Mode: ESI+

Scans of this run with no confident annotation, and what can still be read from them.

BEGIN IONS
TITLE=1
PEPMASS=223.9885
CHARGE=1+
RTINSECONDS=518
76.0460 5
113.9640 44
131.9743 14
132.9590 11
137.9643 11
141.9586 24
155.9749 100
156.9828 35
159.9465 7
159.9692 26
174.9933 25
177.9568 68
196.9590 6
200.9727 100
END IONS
Reads as inorganic or metal-containing ion.

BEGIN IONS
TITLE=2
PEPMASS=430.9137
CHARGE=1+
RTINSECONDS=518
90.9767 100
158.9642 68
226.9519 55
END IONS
Probably not a sample metabolite as such: salt cluster ion, C6H6O12Na7+.

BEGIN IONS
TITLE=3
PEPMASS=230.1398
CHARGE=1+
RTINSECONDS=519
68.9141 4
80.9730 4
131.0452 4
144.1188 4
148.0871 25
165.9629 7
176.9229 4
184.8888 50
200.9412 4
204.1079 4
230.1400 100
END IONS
Composition C12H16N5+; not identified further. A better scan would help confirm this.

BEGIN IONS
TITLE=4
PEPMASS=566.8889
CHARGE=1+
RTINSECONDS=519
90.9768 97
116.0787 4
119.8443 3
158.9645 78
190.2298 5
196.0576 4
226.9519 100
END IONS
Reads as inorganic or metal-containing ion.

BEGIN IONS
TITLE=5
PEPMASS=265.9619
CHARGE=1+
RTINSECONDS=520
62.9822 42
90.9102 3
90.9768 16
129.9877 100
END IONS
Reads as inorganic or metal-containing ion.

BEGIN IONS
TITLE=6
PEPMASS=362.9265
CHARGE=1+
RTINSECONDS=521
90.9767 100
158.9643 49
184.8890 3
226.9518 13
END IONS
Probably not a sample metabolite as such: salt cluster ion, C5H5O10Na6+.

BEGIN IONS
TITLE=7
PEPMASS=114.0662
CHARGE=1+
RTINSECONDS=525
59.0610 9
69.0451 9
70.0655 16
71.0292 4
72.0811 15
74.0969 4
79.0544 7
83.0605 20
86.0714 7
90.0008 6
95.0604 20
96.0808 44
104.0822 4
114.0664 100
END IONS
Ion formula probably C4H8N3O+.

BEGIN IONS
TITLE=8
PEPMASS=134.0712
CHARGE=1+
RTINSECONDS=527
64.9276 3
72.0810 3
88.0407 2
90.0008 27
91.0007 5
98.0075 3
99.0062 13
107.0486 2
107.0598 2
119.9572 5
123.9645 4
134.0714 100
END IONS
Ion formula probably C7H8N3+. A better scan would help confirm this.
